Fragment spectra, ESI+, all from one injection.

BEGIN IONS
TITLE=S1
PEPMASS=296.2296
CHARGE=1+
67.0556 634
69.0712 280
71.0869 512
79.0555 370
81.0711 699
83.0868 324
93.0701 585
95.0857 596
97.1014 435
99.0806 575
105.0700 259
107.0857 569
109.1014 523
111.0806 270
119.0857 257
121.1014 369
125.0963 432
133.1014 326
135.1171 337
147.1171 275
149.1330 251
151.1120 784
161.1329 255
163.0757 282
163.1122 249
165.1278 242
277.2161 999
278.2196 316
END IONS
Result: A weak lead: FA 18:3;O, C18H30O3, [M+H]+. What was isolated is the M+1 isotope of that ion. (p = 0.62). tR 191 s.

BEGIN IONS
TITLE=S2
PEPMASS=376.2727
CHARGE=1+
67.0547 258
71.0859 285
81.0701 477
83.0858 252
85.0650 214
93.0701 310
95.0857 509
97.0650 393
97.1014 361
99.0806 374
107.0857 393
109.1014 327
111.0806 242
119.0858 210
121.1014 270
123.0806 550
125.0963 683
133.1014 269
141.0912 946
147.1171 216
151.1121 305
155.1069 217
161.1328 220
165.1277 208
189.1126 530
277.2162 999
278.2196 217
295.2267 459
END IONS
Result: Fragments with one fitting formula: 161.1328 C12H17+, 147.1171 C11H15+, 133.1014 C10H13+, 119.0858 C9H11+, 109.1014 C8H13+, 107.0857 C8H11+, 97.1014 C7H13+, 95.0857 C7H11+, 93.0701 C7H9+, 83.0858 C6H11+, 81.0701 C6H9+, 71.0859 C5H11+, 67.0547 C5H7+. tR 192 s.

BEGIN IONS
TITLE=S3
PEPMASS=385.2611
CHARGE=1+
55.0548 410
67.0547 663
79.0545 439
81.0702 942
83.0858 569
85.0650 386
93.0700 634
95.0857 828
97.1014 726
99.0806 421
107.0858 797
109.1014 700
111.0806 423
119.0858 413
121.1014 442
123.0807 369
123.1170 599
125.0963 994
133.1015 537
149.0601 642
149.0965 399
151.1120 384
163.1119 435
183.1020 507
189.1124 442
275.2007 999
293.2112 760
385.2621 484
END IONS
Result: Ion formula probably C21H37O6+. (p = 0.81). tR 193 s.
Peak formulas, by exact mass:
  55.0548 C4H7+
  67.0547 C5H7+
  79.0545 C6H7+
  81.0702 C6H9+
  83.0858 C6H11+
  85.0650 C5H9O+
  93.0700 C7H9+
  95.0857 C7H11+
  97.1014 C7H13+
  99.0806 C6H11O+
  107.0858 C8H11+
  109.1014 C8H13+
  111.0806 C7H11O+
  119.0858 C9H11+
  123.1170 C9H15+
  133.1015 C10H13+
  149.0601 C9H9O2+
  149.0965 C10H13O+
  151.1120 C10H15O+
  163.1119 C11H15O+
  183.1020 C10H15O3+
  189.1124 C9H17O4+
  275.2007 C18H27O2+
  293.2112 C18H29O3+
  385.2621 C21H37O6+ precursor

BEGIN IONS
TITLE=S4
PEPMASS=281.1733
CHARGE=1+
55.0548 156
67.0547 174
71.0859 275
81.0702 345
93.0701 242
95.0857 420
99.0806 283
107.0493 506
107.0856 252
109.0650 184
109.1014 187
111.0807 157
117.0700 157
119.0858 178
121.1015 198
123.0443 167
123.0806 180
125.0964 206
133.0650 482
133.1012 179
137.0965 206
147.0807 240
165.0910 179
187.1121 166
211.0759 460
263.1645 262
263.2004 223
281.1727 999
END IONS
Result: Fragments with one fitting formula: 133.1012 C10H13+, 119.0858 C9H11+, 117.0700 C9H9+, 109.1014 C8H13+, 107.0856 C8H11+, 95.0857 C7H11+, 93.0701 C7H9+, 81.0702 C6H9+, 71.0859 C5H11+, 67.0547 C5H7+, 55.0548 C4H7+. tR 193 s.

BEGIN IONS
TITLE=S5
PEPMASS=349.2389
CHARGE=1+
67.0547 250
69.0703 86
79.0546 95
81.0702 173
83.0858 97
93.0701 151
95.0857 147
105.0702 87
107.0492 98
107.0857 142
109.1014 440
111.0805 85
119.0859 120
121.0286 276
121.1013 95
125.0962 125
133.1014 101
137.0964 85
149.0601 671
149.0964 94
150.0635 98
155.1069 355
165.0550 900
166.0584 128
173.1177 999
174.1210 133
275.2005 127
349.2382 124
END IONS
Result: Ion formula C21H33O4+; adduct and structure open. This scan alone may not settle the call. (p = 0.97). tR 193 s.
Peak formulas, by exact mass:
  67.0547 C5H7+
  69.0703 C5H9+
  79.0546 C6H7+
  81.0702 C6H9+
  83.0858 C6H11+
  93.0701 C7H9+
  95.0857 C7H11+
  105.0702 C8H9+
  107.0492 C7H7O+
  107.0857 C8H11+
  109.1014 C8H13+
  111.0805 C7H11O+
  119.0859 C9H11+
  121.0286 C7H5O2+
  133.1014 C10H13+
  137.0964 C9H13O+
  149.0601 C9H9O2+
  149.0964 C10H13O+
  155.1069 C9H15O2+
  165.0550 C9H9O3+
  173.1177 C9H17O3+
  275.2005 C18H27O2+
  349.2382 C21H33O4+ precursor

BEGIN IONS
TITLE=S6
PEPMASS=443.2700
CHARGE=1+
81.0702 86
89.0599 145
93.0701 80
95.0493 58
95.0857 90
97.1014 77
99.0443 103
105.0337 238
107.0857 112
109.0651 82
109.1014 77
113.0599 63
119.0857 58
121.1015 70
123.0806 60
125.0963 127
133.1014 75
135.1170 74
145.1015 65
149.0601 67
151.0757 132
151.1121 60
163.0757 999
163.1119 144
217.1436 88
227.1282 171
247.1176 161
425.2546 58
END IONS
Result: Fragments with one fitting formula: 145.1015 C11H13+, 135.1170 C10H15+, 133.1014 C10H13+, 119.0857 C9H11+, 109.1014 C8H13+, 107.0857 C8H11+, 97.1014 C7H13+, 95.0857 C7H11+, 93.0701 C7H9+, 89.0599 C4H9O2+, 81.0702 C6H9+. tR 194 s.

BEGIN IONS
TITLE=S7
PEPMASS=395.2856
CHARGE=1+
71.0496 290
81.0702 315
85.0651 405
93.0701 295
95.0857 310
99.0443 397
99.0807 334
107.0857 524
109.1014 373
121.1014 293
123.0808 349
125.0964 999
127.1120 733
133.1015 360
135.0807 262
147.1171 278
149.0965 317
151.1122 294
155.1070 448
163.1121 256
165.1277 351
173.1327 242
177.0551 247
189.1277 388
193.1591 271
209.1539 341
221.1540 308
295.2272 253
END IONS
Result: Fragments with one fitting formula: 173.1327 C13H17+, 147.1171 C11H15+, 133.1015 C10H13+, 109.1014 C8H13+, 107.0857 C8H11+, 95.0857 C7H11+, 93.0701 C7H9+, 81.0702 C6H9+, 71.0496 C4H7O+. tR 194 s.

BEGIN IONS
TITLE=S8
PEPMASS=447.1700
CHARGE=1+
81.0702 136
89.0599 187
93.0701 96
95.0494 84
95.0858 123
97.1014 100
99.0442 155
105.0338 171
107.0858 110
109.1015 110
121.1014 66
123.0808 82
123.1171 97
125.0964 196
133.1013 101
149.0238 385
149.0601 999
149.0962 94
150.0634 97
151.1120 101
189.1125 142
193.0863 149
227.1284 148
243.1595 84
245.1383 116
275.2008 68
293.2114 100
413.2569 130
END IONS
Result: Fragments with one fitting formula: 133.1013 C10H13+, 123.1171 C9H15+, 109.1015 C8H13+, 107.0858 C8H11+, 97.1014 C7H13+, 95.0858 C7H11+, 93.0701 C7H9+, 89.0599 C4H9O2+, 81.0702 C6H9+. Often a marker: 89.0599 (polyethylene glycol unit); isomers are possible. tR 194 s.

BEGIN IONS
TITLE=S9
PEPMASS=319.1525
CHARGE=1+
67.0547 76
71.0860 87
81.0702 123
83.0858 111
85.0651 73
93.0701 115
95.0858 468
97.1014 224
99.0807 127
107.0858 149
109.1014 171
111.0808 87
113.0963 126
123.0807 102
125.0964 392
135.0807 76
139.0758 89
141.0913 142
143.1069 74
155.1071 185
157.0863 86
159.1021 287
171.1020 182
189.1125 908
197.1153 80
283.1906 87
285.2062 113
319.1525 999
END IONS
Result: C16H24NaO5+; most likely C16H24O5 as [M+Na]+. No structure assigned. This scan alone may not settle the call. (p = 0.81). tR 194 s.
Peak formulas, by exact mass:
  67.0547 C5H7+
  71.0860 C5H11+
  81.0702 C6H9+
  83.0858 C6H11+
  85.0651 C5H9O+
  93.0701 C7H9+
  95.0858 C7H11+
  97.1014 C7H13+
  99.0807 C6H11O+
  107.0858 C8H11+
  109.1014 C8H13+
  111.0808 C7H11O+
  113.0963 C7H13O+
  135.0807 C9H11O+
  139.0758 C8H11O2+
  141.0913 C8H13O2+
  143.1069 C8H15O2+
  155.1071 C9H15O2+
  157.0863 C8H13O3+
  159.1021 C8H15O3+
  171.1020 C9H15O3+
  189.1125 C9H17O4+
  197.1153 C9H18NaO3+
  319.1525 C16H24NaO5+ precursor

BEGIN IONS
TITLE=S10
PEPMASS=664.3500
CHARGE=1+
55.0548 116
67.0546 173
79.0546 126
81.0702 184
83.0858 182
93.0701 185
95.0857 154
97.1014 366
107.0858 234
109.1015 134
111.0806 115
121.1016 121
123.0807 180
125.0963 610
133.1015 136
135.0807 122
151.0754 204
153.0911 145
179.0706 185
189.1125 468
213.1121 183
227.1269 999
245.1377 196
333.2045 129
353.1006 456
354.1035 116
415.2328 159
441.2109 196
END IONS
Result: Ion formula probably C31H54NO14+. (p = 0.59). tR 195 s.
Peak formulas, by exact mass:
  55.0548 C4H7+
  67.0546 C5H7+
  79.0546 C6H7+
  81.0702 C6H9+
  83.0858 C6H11+
  93.0701 C7H9+
  95.0857 C7H11+
  97.1014 C7H13+
  107.0858 C8H11+
  109.1015 C8H13+
  111.0806 C7H11O+
  133.1015 C10H13+
  135.0807 C9H11O+
  151.0754 C9H11O2+
  153.0911 C9H13O2+
  179.0706 C10H11O3+
  189.1125 C9H17O4+
  213.1121 C11H17O4+
  227.1269 C12H19O4+
  245.1377 C12H21O5+
  333.2045 C20H29O4+
  353.1006 C20H17O6+
  415.2328 C21H35O8+
  441.2109 C22H33O9+

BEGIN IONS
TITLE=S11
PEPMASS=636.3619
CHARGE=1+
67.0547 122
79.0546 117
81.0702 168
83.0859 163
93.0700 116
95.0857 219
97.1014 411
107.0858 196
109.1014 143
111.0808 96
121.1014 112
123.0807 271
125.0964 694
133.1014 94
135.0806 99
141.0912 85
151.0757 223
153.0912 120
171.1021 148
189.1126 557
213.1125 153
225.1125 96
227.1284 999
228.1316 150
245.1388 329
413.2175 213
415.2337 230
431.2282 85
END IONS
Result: Ion formula probably C30H54NO13+. tR 195 s.
Peak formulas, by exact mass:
  67.0547 C5H7+
  79.0546 C6H7+
  81.0702 C6H9+
  83.0859 C6H11+
  93.0700 C7H9+
  95.0857 C7H11+
  97.1014 C7H13+
  107.0858 C8H11+
  109.1014 C8H13+
  111.0808 C7H11O+
  133.1014 C10H13+
  135.0806 C9H11O+
  141.0912 C8H13O2+
  151.0757 C9H11O2+
  153.0912 C9H13O2+
  171.1021 C9H15O3+
  189.1126 C9H17O4+
  213.1125 C11H17O4+
  225.1125 C12H17O4+
  227.1284 C12H19O4+
  245.1388 C12H21O5+
  413.2175 C21H33O8+
  415.2337 C21H35O8+
  431.2282 C21H35O9+

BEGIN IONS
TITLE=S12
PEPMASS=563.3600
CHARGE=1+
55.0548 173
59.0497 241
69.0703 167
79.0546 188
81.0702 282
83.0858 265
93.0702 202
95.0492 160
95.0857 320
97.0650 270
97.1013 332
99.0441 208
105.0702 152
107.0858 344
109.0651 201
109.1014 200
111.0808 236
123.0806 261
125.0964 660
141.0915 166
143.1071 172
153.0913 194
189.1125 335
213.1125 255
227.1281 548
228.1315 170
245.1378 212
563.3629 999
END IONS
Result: Fragments with one fitting formula: 141.0915 C8H13O2+, 109.1014 C8H13+, 107.0858 C8H11+, 105.0702 C8H9+, 97.1013 C7H13+, 95.0857 C7H11+, 93.0702 C7H9+, 83.0858 C6H11+, 81.0702 C6H9+, 79.0546 C6H7+, 69.0703 C5H9+, 59.0497 C3H7O+, 55.0548 C4H7+. Candidate ion formulas, none certain: C32H51O8+ (100% of fragment height). tR 195 s.

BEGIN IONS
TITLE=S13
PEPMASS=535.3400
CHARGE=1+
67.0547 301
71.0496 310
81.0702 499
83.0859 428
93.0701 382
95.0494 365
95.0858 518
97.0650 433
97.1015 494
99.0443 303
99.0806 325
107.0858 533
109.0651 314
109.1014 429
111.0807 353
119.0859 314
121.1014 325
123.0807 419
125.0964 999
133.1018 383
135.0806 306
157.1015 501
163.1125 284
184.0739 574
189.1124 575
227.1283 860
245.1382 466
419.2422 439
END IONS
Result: Fragments with one fitting formula: 163.1125 C11H15O+, 157.1015 C12H13+, 133.1018 C10H13+, 119.0859 C9H11+, 109.1014 C8H13+, 107.0858 C8H11+, 97.1015 C7H13+, 95.0858 C7H11+, 93.0701 C7H9+, 83.0859 C6H11+, 81.0702 C6H9+, 71.0496 C4H7O+, 67.0547 C5H7+. Candidate ion formulas, none certain: C29H47N2O7+ (100% of fragment height). tR 195 s.

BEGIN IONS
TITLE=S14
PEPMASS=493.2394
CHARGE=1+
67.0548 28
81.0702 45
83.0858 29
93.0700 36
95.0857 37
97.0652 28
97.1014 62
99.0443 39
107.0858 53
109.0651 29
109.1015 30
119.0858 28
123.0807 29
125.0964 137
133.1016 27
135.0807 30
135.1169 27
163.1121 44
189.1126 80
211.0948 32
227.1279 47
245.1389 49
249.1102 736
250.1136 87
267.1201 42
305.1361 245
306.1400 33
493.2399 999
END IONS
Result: C24H38NaO9+; most likely C24H38O9 as [M+Na]+. No structure assigned. (p = 0.86). tR 195 s.
Peak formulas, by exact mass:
  81.0702 C6H9+
  93.0700 C7H9+
  95.0857 C7H11+
  97.1014 C7H13+
  99.0443 C5H7O2+
  107.0858 C8H11+
  109.0651 C7H9O+
  109.1015 C8H13+
  135.0807 C9H11O+
  163.1121 C11H15O+
  189.1126 C9H17O4+
  211.0948 C9H16NaO4+
  227.1279 C12H19O4+
  245.1389 C12H21O5+
  249.1102 C12H18NaO4+
  267.1201 C12H20NaO5+
  305.1361 C15H22NaO5+
  493.2399 C24H38NaO9+ precursor

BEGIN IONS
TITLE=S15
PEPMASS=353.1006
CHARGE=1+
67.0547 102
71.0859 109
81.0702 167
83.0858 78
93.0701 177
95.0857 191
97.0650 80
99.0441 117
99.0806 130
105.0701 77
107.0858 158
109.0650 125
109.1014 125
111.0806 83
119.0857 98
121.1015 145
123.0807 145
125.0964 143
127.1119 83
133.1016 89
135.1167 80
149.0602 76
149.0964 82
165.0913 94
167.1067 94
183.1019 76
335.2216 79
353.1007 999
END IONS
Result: Ion formula probably C18H18NaO6+. (p = 0.56). tR 196 s.
Peak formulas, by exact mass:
  67.0547 C5H7+
  71.0859 C5H11+
  81.0702 C6H9+
  83.0858 C6H11+
  93.0701 C7H9+
  95.0857 C7H11+
  97.0650 C6H9O+
  99.0441 C5H7O2+
  99.0806 C6H11O+
  105.0701 C8H9+
  107.0858 C8H11+
  109.0650 C7H9O+
  109.1014 C8H13+
  111.0806 C7H11O+
  119.0857 C9H11+
  133.1016 C10H13+
  135.1167 C10H15+
  149.0602 C9H9O2+
  149.0964 C10H13O+
  165.0913 C10H13O2+
  167.1067 C10H15O2+
  183.1019 C10H15O3+
  353.1007 C18H18NaO6+ precursor

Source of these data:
Sample origin: Homo sapiens
Mass spectrometer: Q Exactive
Study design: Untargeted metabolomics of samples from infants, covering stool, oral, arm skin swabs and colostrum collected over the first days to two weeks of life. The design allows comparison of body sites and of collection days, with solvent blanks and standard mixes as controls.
Time: day 1
Material: arm skin swab
Extract: ethanol-water (9:1)
Method: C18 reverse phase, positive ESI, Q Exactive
